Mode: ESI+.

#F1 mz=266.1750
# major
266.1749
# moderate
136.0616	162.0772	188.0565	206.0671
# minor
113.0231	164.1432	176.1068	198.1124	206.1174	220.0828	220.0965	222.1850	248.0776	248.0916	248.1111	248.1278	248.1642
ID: Mass differences fit H2O to 248.1642, CO2 to 222.1850, C5H8 to 198.1124. The ion is C15H24NO3+. This scan alone may not settle the call. Elutes at 2.1 min.

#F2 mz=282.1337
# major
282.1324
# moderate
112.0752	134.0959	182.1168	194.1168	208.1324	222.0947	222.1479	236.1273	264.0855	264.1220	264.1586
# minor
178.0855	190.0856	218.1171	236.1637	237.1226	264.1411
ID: Mass differences fit H2O to 264.1220, CH2O2 to 236.1273, CH2O2 + H2O to 218.1171, C2H2O3 to 208.1324. C14H20NO5+; most likely C14H19NO5 as [M+H]+. No structure assigned. (p = 0.85). Elutes at 2.1 min.

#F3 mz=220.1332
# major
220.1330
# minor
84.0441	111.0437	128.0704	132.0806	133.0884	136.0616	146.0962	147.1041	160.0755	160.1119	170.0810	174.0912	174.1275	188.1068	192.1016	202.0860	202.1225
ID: Mass differences fit H2O to 202.1225, CH4O to 188.1068, C2H6O to 174.0912, C2H4O2 to 160.1119. C13H18NO2+; most likely C13H17NO2 as [M+H]+. No structure assigned. (p = 0.79). Elutes at 2.1 min.

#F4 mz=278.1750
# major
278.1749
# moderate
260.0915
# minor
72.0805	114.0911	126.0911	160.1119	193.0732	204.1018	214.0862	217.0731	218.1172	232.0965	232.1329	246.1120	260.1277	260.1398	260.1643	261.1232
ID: Mass differences fit H2O to 260.1643, C2H6O to 232.1329. Best ion formula, uncertain: C16H24NO3+. Elutes at 2.1 min.

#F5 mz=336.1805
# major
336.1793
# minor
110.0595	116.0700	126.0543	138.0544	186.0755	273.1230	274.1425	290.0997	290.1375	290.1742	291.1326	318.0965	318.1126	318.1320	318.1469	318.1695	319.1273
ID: Mass differences fit H2O to 318.1695, CH2O2 to 290.1742, C2H6O to 290.1375. C18H26NO5+; most likely C18H25NO5 as [M+H]+. No structure assigned. (p = 0.81). Elutes at 2.1 min.

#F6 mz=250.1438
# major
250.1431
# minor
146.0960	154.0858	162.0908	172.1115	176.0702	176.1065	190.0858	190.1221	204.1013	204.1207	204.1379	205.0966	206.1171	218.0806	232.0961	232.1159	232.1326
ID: Mass differences fit H2O to 232.1326, CH2O2 to 204.1379, C2H6O to 204.1013, C2H4O2 to 190.1221. The ion is C14H20NO3+. (p = 1.00). Elutes at 2.1 min.

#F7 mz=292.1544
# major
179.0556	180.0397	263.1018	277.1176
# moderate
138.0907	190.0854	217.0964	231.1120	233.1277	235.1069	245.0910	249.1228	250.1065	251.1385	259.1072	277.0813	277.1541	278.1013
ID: Mass differences fit C3H6 to 250.1065. The ion is C16H22NO4+. This scan alone may not settle the call. Some main peaks are unassigned, so the spectrum may be mixed. Elutes at 2.1 min.

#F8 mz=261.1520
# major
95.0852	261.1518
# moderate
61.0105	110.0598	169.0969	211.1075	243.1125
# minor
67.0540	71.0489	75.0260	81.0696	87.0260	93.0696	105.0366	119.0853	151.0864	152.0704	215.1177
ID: Low-mass fragments fit 95.0852 C7H11+, 81.0696 C6H9+, 71.0489 C4H7O+. Tentative formulas, best first: C13H25O3S+, score 0.30. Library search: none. Elutes at 2.1 min.

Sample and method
Acquired on: Orbitrap Fusion Lumos
This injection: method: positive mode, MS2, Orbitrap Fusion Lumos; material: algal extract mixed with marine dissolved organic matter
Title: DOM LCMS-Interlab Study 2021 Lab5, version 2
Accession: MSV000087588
